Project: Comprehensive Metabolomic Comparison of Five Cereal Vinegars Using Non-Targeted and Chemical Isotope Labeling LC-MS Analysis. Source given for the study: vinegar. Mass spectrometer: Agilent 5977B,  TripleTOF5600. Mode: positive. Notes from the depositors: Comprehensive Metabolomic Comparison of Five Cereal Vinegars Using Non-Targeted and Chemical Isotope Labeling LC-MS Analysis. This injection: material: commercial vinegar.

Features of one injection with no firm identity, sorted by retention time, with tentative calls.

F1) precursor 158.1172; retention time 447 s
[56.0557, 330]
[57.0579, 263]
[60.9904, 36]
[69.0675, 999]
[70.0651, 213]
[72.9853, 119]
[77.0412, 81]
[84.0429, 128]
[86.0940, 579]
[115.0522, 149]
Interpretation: The ion is C8H16NO2+. A better scan would help confirm this. Some main peaks are unassigned, so the spectrum may be mixed.

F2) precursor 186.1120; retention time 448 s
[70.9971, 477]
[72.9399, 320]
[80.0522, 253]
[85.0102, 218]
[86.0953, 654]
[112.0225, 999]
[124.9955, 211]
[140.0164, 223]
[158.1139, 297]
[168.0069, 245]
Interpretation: Best ion formula, uncertain: C9H16NO3+. Some main peaks are unassigned, so the spectrum may be mixed.

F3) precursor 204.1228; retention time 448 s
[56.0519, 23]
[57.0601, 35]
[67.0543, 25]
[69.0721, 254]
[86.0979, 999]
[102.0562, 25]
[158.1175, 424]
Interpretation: The ion is C9H18NO4+. Another ion of the same compound would help confirm this.

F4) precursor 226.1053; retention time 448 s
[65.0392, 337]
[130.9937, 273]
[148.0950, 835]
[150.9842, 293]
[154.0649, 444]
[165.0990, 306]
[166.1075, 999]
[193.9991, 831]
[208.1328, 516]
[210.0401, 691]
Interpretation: Unassigned.

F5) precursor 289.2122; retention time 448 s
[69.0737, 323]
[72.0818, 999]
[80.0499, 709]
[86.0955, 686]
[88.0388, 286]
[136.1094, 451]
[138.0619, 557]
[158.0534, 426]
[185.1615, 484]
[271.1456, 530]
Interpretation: Best ion formula, uncertain: C14H29N2O4+. A better scan would help confirm this.

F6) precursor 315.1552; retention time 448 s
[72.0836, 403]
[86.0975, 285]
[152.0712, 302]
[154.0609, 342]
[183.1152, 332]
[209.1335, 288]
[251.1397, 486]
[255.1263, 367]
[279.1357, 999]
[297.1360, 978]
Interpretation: Precursor loses 2 H2O to 279.1357, CH2O2 + H2O to 251.1397, C5H8O4 to 183.1152. By mass alone: 154.0609 C6H8N3O2+, 86.0975 C5H12N+. Possible markers: 86.0975 (leucine or isoleucine immonium).

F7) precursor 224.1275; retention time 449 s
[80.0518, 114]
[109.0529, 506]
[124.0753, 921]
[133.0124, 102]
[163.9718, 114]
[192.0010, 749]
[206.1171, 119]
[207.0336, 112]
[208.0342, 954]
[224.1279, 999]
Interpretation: Best ion formula, uncertain: C12H18NO3+.

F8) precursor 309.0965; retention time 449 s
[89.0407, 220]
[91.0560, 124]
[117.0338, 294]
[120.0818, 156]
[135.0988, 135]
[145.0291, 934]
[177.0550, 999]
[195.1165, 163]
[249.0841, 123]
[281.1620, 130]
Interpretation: Precursor loses C5H8O4 to 177.0550. By mass alone: 120.0818 C8H10N+. Possible markers: 120.0818 (phenylalanine immonium).

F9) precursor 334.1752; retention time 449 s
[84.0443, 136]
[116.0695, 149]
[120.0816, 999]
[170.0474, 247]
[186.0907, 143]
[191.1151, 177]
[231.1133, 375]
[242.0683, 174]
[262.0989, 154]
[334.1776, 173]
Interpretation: Best ion formula, uncertain: C17H24N3O4+.
Chance of each structure for C17H23N3O4 [M+H]+: Ala-Phe-Pro, CC(N)C(=O)NC(Cc1ccccc1)C(=O)N1CCCC1C(=O)O 29% | Phe-Ala-Pro, CC(NC(=O)C(N)Cc1ccccc1)C(=O)N1CCCC1C(=O)O 17% | other 54%
Peak formulas, by exact mass: 84.0443: C4H6NO+ | 120.0816: C8H10N+ | 170.0474: C10H6N2O+• | 186.0907: C12H12NO+ | 231.1133: C13H15N2O2+ | 334.1776: C17H24N3O4+ (precursor)

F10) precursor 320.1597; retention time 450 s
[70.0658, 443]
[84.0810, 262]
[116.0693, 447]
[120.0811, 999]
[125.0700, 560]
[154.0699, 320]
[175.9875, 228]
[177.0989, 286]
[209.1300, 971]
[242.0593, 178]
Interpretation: By mass alone: 120.0811 C8H10N+, 84.0810 C5H10N+, 70.0658 C4H8N+. Possible markers: 120.0811 (phenylalanine immonium), 84.0810 (lysine or pipecolate immonium), 70.0658 (proline immonium).

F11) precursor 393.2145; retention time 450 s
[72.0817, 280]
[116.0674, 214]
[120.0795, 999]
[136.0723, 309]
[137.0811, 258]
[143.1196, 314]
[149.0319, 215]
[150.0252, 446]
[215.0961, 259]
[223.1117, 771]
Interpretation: By mass alone: 72.0817 C4H10N+.

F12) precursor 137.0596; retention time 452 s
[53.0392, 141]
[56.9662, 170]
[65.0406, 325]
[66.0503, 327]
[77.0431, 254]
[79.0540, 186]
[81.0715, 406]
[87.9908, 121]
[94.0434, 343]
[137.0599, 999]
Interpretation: The ion is C8H9O2+. A better scan would help confirm this. Some main peaks are unassigned, so the spectrum may be mixed.

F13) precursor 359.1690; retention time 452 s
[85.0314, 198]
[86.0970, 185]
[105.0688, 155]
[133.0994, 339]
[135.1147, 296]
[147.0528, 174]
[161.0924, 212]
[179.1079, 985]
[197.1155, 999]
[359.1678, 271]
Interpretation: Precursor loses C6H10O5 to 197.1155, C6H12O6 to 179.1079. By mass alone: 86.0970 C5H12N+. Possible markers: 86.0970 (leucine or isoleucine immonium).

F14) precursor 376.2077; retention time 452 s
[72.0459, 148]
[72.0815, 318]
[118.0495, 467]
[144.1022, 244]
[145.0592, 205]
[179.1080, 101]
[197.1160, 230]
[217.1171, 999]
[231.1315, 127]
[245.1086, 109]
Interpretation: By mass alone: 118.0495 C4H8NO3+, 72.0815 C4H10N+.

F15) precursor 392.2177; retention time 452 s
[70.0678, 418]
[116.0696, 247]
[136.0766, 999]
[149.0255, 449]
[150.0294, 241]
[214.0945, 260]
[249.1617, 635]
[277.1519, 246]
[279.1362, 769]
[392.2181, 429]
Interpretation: Best ion formula, uncertain: C20H30N3O5+.
Chance of each structure for C20H29N3O5 [M+H]+: Leu-Tyr-Pro, CC(C)CC(N)C(=O)NC(Cc1ccc(O)cc1)C(=O)N1CCCC1C(=O)O 17% | Ile-Tyr-Pro, CCC(C)C(N)C(=O)NC(Cc1ccc(O)cc1)C(=O)N1CCCC1C(=O)O 12% | Tyr-Leu-Pro, CC(C)CC(NC(=O)C(N)Cc1ccc(O)cc1)C(=O)N1CCCC1C(=O)O 10% | Tyr-Ile-Pro, CCC(C)C(NC(=O)C(N)Cc1ccc(O)cc1)C(=O)N1CCCC1C(=O)O 8% | other 53%
Peak formulas, by exact mass: 136.0766: C8H10NO+ | 150.0294: C6H4N3O2+ | 214.0945: C9H14N2O4+• | 249.1617: C14H21N2O2+ | 279.1362: C14H19N2O4+ | 392.2181: C20H30N3O5+ (precursor)

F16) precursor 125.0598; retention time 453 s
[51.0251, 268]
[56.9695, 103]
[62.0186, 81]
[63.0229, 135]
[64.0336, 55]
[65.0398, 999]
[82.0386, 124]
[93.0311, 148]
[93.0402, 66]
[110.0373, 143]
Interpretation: Likely formula C7H8O2 ([M+H]+, ion C7H9O2+). A better scan would help confirm this.
Chance of each structure for C7H8O2 [M+H]+: 4-Methoxyphenol, COc1ccc(O)cc1 8% | methyl 3-methylidenecyclobutene-1-carboxylate, C=C1C=C(C(=O)OC)C1 3% | other 89%
Peak formulas, by exact mass: 63.0229: C5H3+ | 65.0398: C5H5+ | 110.0373: C6H6O2+•

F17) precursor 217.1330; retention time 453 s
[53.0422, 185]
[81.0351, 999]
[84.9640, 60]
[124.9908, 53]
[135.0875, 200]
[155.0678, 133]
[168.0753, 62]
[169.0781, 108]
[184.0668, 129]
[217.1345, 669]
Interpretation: Best ion formula, uncertain: C13H17N2O+. A better scan would help confirm this. Some main peaks are unassigned, so the spectrum may be mixed.

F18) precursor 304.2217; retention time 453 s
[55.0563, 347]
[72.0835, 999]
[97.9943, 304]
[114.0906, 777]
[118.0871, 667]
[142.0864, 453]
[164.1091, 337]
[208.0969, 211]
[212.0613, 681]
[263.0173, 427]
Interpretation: By mass alone: 118.0871 C5H12NO2+.

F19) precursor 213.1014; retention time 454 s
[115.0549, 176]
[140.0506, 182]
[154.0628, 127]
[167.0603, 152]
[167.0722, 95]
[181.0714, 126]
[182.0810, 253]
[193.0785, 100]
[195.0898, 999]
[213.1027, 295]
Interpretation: The ion is C13H13N2O+. A better scan would help confirm this.

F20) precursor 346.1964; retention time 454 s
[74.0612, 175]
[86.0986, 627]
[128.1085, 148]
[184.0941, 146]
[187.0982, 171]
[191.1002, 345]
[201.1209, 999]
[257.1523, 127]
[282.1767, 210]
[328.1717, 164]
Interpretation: The ion is C15H28N3O6+. A better scan would help confirm this.

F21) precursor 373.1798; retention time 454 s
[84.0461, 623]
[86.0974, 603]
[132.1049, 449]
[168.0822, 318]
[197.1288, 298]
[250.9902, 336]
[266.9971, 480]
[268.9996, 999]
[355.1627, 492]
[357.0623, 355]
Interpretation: By mass alone: 86.0974 C5H12N+. Possible markers: 86.0974 (leucine or isoleucine immonium).

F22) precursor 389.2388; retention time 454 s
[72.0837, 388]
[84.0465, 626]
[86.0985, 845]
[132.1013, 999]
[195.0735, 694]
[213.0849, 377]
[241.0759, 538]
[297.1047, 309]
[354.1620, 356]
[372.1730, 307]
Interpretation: Best ion formula, uncertain: C17H33N4O6+. Some main peaks are unassigned, so the spectrum may be mixed.

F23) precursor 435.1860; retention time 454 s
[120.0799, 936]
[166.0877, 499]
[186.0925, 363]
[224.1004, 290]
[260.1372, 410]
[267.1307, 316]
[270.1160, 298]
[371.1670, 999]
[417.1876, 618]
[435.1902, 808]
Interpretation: By mass alone: 166.0877 C9H12NO2+.

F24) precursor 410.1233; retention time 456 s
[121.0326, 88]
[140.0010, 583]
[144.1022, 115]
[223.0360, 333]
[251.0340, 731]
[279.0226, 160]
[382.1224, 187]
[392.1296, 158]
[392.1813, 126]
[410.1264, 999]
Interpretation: Unknown.

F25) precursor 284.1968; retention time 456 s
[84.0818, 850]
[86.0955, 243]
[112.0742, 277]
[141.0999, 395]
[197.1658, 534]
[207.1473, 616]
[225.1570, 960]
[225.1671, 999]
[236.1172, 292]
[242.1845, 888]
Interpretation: By mass alone: 86.0955 C5H12N+, 84.0818 C5H10N+. Possible markers: 86.0955 (leucine or isoleucine immonium), 84.0818 (lysine or pipecolate immonium).

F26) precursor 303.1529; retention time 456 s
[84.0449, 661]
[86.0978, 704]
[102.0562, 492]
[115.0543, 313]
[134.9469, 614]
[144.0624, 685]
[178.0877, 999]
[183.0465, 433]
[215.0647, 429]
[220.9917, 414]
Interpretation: By mass alone: 115.0543 C9H7+, 102.0562 C4H8NO2+, 84.0449 C4H6NO+. Possible markers: 84.0449 (glutamate or glutamine fragment).

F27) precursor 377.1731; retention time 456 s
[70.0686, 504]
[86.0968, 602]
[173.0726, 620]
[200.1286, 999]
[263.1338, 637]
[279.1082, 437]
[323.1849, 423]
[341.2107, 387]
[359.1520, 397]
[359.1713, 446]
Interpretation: By mass alone: 86.0968 C5H12N+. Possible markers: 86.0968 (leucine or isoleucine immonium).

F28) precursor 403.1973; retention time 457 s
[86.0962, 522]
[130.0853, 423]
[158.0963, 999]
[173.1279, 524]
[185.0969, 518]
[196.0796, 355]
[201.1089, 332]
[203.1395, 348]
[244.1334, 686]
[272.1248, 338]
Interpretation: By mass alone: 158.0963 C11H12N+, 86.0962 C5H12N+. Possible markers: 86.0962 (leucine or isoleucine immonium).

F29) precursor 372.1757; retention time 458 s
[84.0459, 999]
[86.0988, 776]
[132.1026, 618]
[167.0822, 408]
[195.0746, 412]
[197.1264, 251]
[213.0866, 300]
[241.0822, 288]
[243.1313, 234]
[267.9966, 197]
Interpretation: The ion is C16H26N3O7+. A better scan would help confirm this.

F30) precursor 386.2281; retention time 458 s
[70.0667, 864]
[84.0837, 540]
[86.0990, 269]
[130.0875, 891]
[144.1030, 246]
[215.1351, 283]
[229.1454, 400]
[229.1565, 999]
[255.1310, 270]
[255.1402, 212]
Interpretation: Likely formula C18H31N3O6 ([M+H]+, ion C18H32N3O6+). A better scan would help confirm this.
Peak formulas, by exact mass: 130.0875: C6H12NO2+ | 144.1030: C7H14NO2+ | 229.1454: C12H21O4+ | 229.1565: C11H21N2O3+ | 255.1402: C17H19O2+

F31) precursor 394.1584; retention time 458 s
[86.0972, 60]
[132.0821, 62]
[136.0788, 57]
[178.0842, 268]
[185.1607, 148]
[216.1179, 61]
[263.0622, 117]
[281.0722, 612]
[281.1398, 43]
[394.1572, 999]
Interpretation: Best ion formula, uncertain: C16H25N3NaO7+. Another ion of the same compound would help confirm this.

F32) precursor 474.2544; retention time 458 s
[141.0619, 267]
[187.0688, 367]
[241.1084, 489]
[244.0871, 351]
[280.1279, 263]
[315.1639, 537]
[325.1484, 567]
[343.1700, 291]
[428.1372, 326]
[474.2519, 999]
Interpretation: No annotation.

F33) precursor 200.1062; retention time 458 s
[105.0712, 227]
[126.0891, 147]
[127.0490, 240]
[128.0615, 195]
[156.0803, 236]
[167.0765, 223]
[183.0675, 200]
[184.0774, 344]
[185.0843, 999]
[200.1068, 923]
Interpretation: Likely formula C13H13NO ([M+H]+, ion C13H14NO+).
Peak formulas, by exact mass: 105.0712: C8H9+ | 128.0615: C10H8+• | 156.0803: C11H10N+ | 184.0774: C12H10NO+ | 185.0843: C12H11NO+• | 200.1068: C13H14NO+ (precursor)

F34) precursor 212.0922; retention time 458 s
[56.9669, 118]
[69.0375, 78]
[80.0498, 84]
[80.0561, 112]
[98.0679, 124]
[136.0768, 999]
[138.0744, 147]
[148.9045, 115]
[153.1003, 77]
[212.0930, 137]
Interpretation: By mass alone: 136.0768 C8H10NO+, 80.0498 C5H6N+. Possible markers: 136.0768 (tyrosine immonium). Tentative formulas, best first: C10H14NO4+, score 0.27.
